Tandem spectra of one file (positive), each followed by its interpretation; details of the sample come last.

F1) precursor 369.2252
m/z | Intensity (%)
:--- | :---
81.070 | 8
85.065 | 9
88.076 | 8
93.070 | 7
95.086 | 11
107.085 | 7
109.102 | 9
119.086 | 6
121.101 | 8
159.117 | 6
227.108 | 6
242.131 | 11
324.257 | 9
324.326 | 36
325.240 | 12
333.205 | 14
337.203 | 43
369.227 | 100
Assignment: Ion C18H34NaO6+, likely [M+Na]+ of C18H34O6; structure open. RT = 594 s

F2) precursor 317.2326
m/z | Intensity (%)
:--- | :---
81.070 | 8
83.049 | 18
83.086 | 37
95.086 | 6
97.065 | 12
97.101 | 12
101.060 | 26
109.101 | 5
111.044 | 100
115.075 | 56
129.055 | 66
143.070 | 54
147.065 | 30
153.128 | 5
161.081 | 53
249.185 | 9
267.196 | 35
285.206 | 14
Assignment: Tentatively 7-(10-hydroxydecoxy)-7-oxoheptanoic acid, O=C(O)CCCCCC(=O)OCCCCCCCCCCO or a related isomer (C17H32O5, [M+H]+). (p = 0.52). RT = 596 s.
Structure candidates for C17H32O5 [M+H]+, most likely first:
  0.21 7-(10-hydroxydecoxy)-7-oxoheptanoic acid, O=C(O)CCCCCC(=O)OCCCCCCCCCCO
  0.79 other
Peak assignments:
  81.070 = C6H9+
  83.049 = C5H7O+
  83.086 = C6H11+
  95.086 = C7H11+
  97.065 = C6H9O+
  97.101 = C7H13+
  101.060 = C5H9O2+
  109.101 = C8H13+
  111.044 = C6H7O2+
  115.075 = C6H11O2+
  129.055 = C6H9O3+
  143.070 = C7H11O3+
  147.065 = C6H11O4+
  153.128 = C10H17O+
  161.081 = C7H13O4+
  249.185 = C16H25O2+ loss of CH8O3
  267.196 = C16H27O3+ loss of CH6O2
  285.206 = C16H29O4+ loss of CH4O

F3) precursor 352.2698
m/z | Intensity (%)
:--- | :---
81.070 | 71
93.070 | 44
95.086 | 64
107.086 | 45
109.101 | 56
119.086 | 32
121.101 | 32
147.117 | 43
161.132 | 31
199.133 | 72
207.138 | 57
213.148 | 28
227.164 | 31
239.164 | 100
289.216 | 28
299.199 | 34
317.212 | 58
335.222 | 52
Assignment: Best ion formula, uncertain: C17H38NO6+. Another ion of the same compound would help confirm this. (p = 0.71). RT = 600 s.
Peak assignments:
  81.070 = C6H9+
  93.070 = C7H9+
  95.086 = C7H11+
  107.086 = C8H11+
  109.101 = C8H13+
  119.086 = C9H11+
  121.101 = C9H13+
  147.117 = C11H15+
  161.132 = C12H17+
  239.164 = C14H23O3+

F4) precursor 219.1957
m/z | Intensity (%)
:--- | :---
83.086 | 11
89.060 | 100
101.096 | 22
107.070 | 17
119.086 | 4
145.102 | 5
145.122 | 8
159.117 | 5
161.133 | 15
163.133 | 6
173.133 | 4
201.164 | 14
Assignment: Tentatively 1-[2-(2-butoxyethoxy)ethoxy]butane, CCCCOCCOCCOCCCC or a related isomer (C12H26O3, [M+H]+). Class: Organooxygen compounds. (p = 0.51). RT = 602 s.
Peak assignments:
  83.086 = C6H11+
  101.096 = C6H13O+
  107.070 = C4H11O3+
  145.122 = C8H17O2+ loss of C4H10O
  163.133 = C8H19O3+ loss of C4H8

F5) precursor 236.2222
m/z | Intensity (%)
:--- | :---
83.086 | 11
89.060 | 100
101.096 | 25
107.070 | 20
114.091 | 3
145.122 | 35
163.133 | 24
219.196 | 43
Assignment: Likely 1-[2-(2-butoxyethoxy)ethoxy]butane, CCCCOCCOCCOCCCC (C12H26O3, [M+NH4]+). Class: Organooxygen compounds. (p = 0.80). RT = 602 s.
Structure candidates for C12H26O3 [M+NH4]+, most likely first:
  0.80 1-[2-(2-butoxyethoxy)ethoxy]butane, CCCCOCCOCCOCCCC
  0.20 other
Peak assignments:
  83.086 = C6H11+
  101.096 = C6H13O+ (piece *CCOCCCC)
  107.070 = C4H11O3+
  163.133 = C8H19O3+ (piece *OCCOCCOCCCC)
  219.196 = C12H27O3+ loss of NH3

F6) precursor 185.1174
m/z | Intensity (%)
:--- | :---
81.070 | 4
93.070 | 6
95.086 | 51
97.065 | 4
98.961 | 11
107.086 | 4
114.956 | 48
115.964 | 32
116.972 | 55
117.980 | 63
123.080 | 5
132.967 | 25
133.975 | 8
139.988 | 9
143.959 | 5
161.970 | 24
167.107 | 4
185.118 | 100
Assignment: Best ion formula, uncertain: C10H17O3+. A better scan would help confirm this. Much of the strong signal is not assigned to this ion. RT = 604 s

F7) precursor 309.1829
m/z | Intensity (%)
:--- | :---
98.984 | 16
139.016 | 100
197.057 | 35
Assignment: Best ion formula, uncertain: C14H30O5P+. (p = 0.59). RT = 606 s.
Peak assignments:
  98.984 = H4O4P+
  139.016 = C3H8O4P+
  197.057 = C6H14O5P+

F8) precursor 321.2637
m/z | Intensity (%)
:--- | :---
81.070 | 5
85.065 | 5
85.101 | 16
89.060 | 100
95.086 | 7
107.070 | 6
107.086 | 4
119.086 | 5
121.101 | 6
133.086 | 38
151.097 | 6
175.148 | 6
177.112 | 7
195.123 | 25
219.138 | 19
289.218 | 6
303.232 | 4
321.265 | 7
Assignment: Tentatively 2-[2-[2-(2-nonoxyethoxy)ethoxy]ethoxy]ethanol, CCCCCCCCCOCCOCCOCCOCCO or a related isomer (C17H36O5, [M+H]+). Class: Organooxygen compounds. (p = 0.51). RT = 607 s.
Structure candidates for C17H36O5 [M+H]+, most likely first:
  0.20 2-[2-[2-(2-nonoxyethoxy)ethoxy]ethoxy]ethanol, CCCCCCCCCOCCOCCOCCOCCO
  0.80 other
Peak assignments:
  81.070 = C6H9+
  85.065 = C5H9O+
  85.101 = C6H13+
  95.086 = C7H11+
  107.070 = C4H11O3+
  107.086 = C8H11+
  119.086 = C9H11+
  121.101 = C9H13+
  151.097 = C6H15O4+
  175.148 = C13H19+
  195.123 = C8H19O5+
  321.265 = C17H37O5+ precursor

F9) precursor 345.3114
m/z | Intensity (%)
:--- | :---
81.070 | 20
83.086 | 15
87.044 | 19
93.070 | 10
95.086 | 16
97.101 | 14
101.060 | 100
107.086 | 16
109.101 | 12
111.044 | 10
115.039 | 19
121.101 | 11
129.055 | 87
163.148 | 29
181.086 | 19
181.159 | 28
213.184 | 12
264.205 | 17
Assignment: Best ion formula, uncertain: C19H41N2O3+. Another ion of the same compound would help confirm this. (p = 0.59). RT = 607 s.
Peak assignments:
  81.070 = C6H9+
  83.086 = C6H11+
  87.044 = C4H7O2+
  93.070 = C7H9+
  95.086 = C7H11+
  97.101 = C7H13+
  101.060 = C5H9O2+
  107.086 = C8H11+
  109.101 = C8H13+
  111.044 = C6H7O2+
  115.039 = C5H7O3+
  121.101 = C9H13+
  129.055 = C6H9O3+
  163.148 = C12H19+
  181.159 = C12H21O+
  213.184 = C13H25O2+

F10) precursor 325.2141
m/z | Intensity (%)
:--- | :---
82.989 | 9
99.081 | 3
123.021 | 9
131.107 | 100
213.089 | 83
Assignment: Best ion formula, uncertain: C15H34O5P+. (p = 0.78). RT = 608 s.
Peak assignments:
  82.989 = H4O3P+
  123.021 = C3H8O3P+
  131.107 = C7H15O2+
  213.089 = C7H18O5P+

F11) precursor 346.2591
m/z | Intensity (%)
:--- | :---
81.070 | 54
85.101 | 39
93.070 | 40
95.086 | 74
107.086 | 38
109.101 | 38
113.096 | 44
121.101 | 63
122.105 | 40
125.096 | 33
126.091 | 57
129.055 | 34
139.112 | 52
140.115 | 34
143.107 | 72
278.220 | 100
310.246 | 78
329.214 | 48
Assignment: Ion formula C18H36NO5+; adduct and structure open. A better scan would help confirm this. (p = 0.97). RT = 609 s.
Peak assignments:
  81.070 = C6H9+
  85.101 = C6H13+
  93.070 = C7H9+
  95.086 = C7H11+
  107.086 = C8H11+
  109.101 = C8H13+
  113.096 = C7H13O+
  121.101 = C9H13+
  125.096 = C8H13O+
  129.055 = C6H9O3+
  139.112 = C9H15O+
  143.107 = C8H15O2+

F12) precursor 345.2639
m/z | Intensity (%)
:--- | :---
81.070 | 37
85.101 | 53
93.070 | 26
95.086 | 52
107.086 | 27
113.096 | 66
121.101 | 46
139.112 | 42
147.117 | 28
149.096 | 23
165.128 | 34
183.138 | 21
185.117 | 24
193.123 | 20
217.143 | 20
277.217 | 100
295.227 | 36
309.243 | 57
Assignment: Tentatively the lipid FA 18:1;O3 methyl ester (C19H36O5, [M+H]+). (p = 0.54). RT = 610 s.
Peak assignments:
  81.070 = C6H9+
  85.101 = C6H13+
  93.070 = C7H9+
  95.086 = C7H11+
  107.086 = C8H11+
  113.096 = C7H13O+
  121.101 = C9H13+
  139.112 = C9H15O+
  147.117 = C11H15+
  149.096 = C10H13O+
  165.128 = C11H17O+
  183.138 = C11H19O2+
  185.117 = C10H17O3+
  217.143 = C11H21O4+
  277.217 = C18H29O2+ loss of CH8O3
  295.227 = C18H31O3+ loss of CH6O2
  309.243 = C19H33O3+ loss of 2 H2O

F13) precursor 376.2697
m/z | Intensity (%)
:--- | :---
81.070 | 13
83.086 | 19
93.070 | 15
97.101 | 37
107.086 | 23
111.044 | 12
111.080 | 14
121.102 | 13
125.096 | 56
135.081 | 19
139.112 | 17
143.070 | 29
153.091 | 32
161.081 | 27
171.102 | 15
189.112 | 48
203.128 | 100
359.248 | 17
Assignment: Ion C19H38NO6+, likely [M+NH4]+ of C19H34O6; structure open. (p = 0.85). RT = 613 s.
Peak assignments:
  81.070 = C6H9+
  83.086 = C6H11+
  93.070 = C7H9+
  97.101 = C7H13+
  107.086 = C8H11+
  111.044 = C6H7O2+
  111.080 = C7H11O+
  121.102 = C9H13+
  125.096 = C8H13O+
  135.081 = C9H11O+
  139.112 = C9H15O+
  143.070 = C7H11O3+
  153.091 = C9H13O2+
  161.081 = C7H13O4+
  171.102 = C9H15O3+
  189.112 = C9H17O4+
  203.128 = C10H19O4+

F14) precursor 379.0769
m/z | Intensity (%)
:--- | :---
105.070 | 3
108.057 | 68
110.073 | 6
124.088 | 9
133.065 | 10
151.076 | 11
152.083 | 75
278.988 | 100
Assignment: Small ions: 151.076 C9H11O2+. Tentative formulas, best first: C16H15N2O9+ (100% of fragment height); C19H20ClO4S+ (100% of fragment height); C16H20BrN4O2+ (100% of fragment height). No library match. RT = 613 s

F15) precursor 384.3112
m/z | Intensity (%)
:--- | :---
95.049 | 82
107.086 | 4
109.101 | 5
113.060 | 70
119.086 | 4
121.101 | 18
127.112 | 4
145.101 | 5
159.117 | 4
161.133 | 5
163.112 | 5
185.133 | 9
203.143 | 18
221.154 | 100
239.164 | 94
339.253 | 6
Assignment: Best ion formula, uncertain: C22H42NO4+. The call may need more than this one scan. (p = 0.63). RT = 614 s.
Peak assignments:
  95.049 = C6H7O+
  109.101 = C8H13+
  113.060 = C6H9O2+
  119.086 = C9H11+
  121.101 = C9H13+
  127.112 = C8H15O+
  145.101 = C11H13+
  159.117 = C12H15+
  161.133 = C12H17+
  163.112 = C11H15O+
  185.133 = C14H17+
  203.143 = C14H19O+
  239.164 = C14H23O3+
  339.253 = C20H35O4+ loss of C2H7N

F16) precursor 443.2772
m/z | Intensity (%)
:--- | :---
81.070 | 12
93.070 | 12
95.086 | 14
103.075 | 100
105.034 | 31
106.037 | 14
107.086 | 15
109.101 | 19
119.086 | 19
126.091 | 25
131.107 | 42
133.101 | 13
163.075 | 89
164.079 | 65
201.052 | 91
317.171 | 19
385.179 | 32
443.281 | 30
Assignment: Small ions: 131.107 C7H15O2+, 126.091 C7H12NO+, 119.086 C9H11+, 109.101 C8H13+, 107.086 C8H11+, 103.075 C5H11O2+, 95.086 C7H11+, 93.070 C7H9+, 81.070 C6H9+. Formula: undetermined. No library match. RT = 615 s

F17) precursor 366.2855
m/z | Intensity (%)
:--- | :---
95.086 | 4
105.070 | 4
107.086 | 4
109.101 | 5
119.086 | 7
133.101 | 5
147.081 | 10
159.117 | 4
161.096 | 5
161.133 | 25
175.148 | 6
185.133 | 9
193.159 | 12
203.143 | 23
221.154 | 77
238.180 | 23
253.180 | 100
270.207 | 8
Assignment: Best ion formula, uncertain: C18H40NO6+. Another ion of the same compound would help confirm this. (p = 0.83). RT = 618 s.
Peak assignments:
  95.086 = C7H11+
  105.070 = C8H9+
  107.086 = C8H11+
  109.101 = C8H13+
  119.086 = C9H11+
  133.101 = C10H13+
  147.081 = C10H11O+
  159.117 = C12H15+
  161.096 = C11H13O+
  161.133 = C12H17+
  175.148 = C13H19+
  185.133 = C14H17+
  193.159 = C13H21O+
  253.180 = C15H25O3+
  270.207 = C15H28NO3+ loss of C3H12O3

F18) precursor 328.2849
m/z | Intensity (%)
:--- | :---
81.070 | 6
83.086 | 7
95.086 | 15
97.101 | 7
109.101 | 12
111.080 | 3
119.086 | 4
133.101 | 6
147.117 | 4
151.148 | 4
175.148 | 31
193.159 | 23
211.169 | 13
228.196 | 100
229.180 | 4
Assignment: Ion formula C19H38NO3+; adduct and structure open. A better scan would help confirm this. (p = 0.98). RT = 619 s.
Peak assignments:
  81.070 = C6H9+
  83.086 = C6H11+
  95.086 = C7H11+
  97.101 = C7H13+
  109.101 = C8H13+
  119.086 = C9H11+
  133.101 = C10H13+
  151.148 = C11H19+
  175.148 = C13H19+
  211.169 = C13H23O2+
  228.196 = C13H26NO2+
  229.180 = C13H25O3+ loss of C6H13N

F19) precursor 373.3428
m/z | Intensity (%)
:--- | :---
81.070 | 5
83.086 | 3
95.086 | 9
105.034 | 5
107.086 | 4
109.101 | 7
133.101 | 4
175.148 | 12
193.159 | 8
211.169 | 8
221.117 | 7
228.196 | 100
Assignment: Tentative formulas, best first: C21H45N2O3+ (86% of fragment height). Assuming C21H45N2O3+: main product ions: 228.196 C13H26NO2+, 193.159 C13H21O+, 175.148 C13H19+, 109.101 C8H13+, 105.034 C7H5O+, 95.086 C7H11+, 81.070 C6H9+. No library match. RT = 620 s

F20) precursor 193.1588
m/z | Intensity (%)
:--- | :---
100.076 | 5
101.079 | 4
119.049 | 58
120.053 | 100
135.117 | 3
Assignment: Ion formula C13H21O+; adduct and structure open. Another ion of the same compound would help confirm this. Much of the strong signal is not assigned to this ion. RT = 621 s

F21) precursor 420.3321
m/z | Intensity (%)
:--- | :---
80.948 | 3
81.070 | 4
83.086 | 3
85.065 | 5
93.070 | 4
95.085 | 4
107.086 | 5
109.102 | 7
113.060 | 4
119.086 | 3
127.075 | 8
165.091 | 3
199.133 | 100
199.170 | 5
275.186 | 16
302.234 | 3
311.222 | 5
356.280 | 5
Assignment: Tentative formulas, best first: C22H46NO6+ (92% of fragment height). If right, neutral C22H42O6, [M+NH4]+. Assuming C22H46NO6+: fragments: 356.280 C20H38NO4+, 275.186 C14H27O5+, 199.170 C12H23O2+, 199.133 C11H19O3+, 127.075 C7H11O2+, 109.102 C8H13+, 107.086 C8H11+, 93.070 C7H9+, 85.065 C5H9O+, 81.070 C6H9+. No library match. RT = 623 s

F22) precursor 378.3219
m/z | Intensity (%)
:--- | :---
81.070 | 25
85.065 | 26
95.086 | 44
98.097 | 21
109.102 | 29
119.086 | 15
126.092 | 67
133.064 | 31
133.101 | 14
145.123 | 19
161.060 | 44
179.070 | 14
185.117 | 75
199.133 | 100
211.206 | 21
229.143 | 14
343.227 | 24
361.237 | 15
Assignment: Best ion formula, uncertain: C20H44NO5+. (p = 0.53). RT = 625 s.
Peak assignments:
  81.070 = C6H9+
  85.065 = C5H9O+
  95.086 = C7H11+
  98.097 = C6H12N+
  109.102 = C8H13+
  119.086 = C9H11+
  126.092 = C7H12NO+
  133.064 = C9H9O+
  133.101 = C10H13+
  145.123 = C8H17O2+
  185.117 = C10H17O3+
  199.133 = C11H19O3+

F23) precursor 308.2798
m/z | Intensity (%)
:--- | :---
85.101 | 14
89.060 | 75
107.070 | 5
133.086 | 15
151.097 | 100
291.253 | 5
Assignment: Tentatively 2-[2-(2-decoxyethoxy)ethoxy]ethanol, CCCCCCCCCCOCCOCCOCCO or a related isomer (C16H34O4, [M+NH4]+). Class: Organooxygen compounds. (p = 0.56). RT = 626 s.
Structure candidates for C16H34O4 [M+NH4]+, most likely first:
  0.56 2-[2-(2-decoxyethoxy)ethoxy]ethanol, CCCCCCCCCCOCCOCCOCCO
  0.11 2-[2-[2-(8-methylnonoxy)ethoxy]ethoxy]ethanol, CC(C)CCCCCCCOCCOCCOCCO
  0.33 other
Peak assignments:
  85.101 = C6H13+
  107.070 = C4H11O3+
  151.097 = C6H15O4+
  291.253 = C16H35O4+ loss of NH3

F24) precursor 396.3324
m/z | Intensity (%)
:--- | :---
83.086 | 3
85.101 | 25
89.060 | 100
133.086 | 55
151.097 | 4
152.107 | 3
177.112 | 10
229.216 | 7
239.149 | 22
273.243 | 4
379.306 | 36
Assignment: Tentatively 2-[2-[2-[2-(2-decoxyethoxy)ethoxy]ethoxy]ethoxy]ethanol, CCCCCCCCCCOCCOCCOCCOCCOCCO or a related isomer (C20H42O6, [M+NH4]+). Class: Organooxygen compounds. (p = 0.51). RT = 626 s.
Structure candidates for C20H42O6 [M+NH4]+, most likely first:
  0.51 2-[2-[2-[2-(2-decoxyethoxy)ethoxy]ethoxy]ethoxy]ethanol, CCCCCCCCCCOCCOCCOCCOCCOCCO
  0.06 CCCCC(C)CCCCOCCOCCOCCOCCOCCO
  0.05 CCCCCCC(C)CCOCCOCCOCCOCCOCCO
  0.04 CC(C)CCCCCCCOCCOCCOCCOCCOCCO
  0.04 CCCCCC(C)CCCOCCOCCOCCOCCOCCO
  0.30 other
Peak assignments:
  85.101 = C6H13+
  89.060 = C4H9O2+
  133.086 = C6H13O3+
  151.097 = C6H15O4+
  177.112 = C8H17O4+
  239.149 = C10H23O6+
  379.306 = C20H43O6+ loss of NH3

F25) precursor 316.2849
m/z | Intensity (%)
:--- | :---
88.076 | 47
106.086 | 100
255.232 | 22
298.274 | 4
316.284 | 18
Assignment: Tentatively N,N-bis(2-hydroxyethyl)tetradecanamide, CCCCCCCCCCCCCC(=O)N(CCO)CCO or a related isomer (C18H37NO3, [M+H]+). Class: Fatty Acyls. (p = 0.55). RT = 627 s.
Structure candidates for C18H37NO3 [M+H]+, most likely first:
  0.55 N,N-bis(2-hydroxyethyl)tetradecanamide, CCCCCCCCCCCCCC(=O)N(CCO)CCO
  0.45 other
Peak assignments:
  88.076 = C4H10NO+
  106.086 = C4H12NO2+
  255.232 = C16H31O2+ loss of C2H7NO
  316.284 = C18H38NO3+ precursor

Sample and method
Source given for the study: environmental samples
MS platform: Q Exactive
Run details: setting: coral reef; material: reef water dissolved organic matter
Data set: Moorea2021 Diel PearlJam Recharge
Keywords: Coral reefs, DOM
Accession: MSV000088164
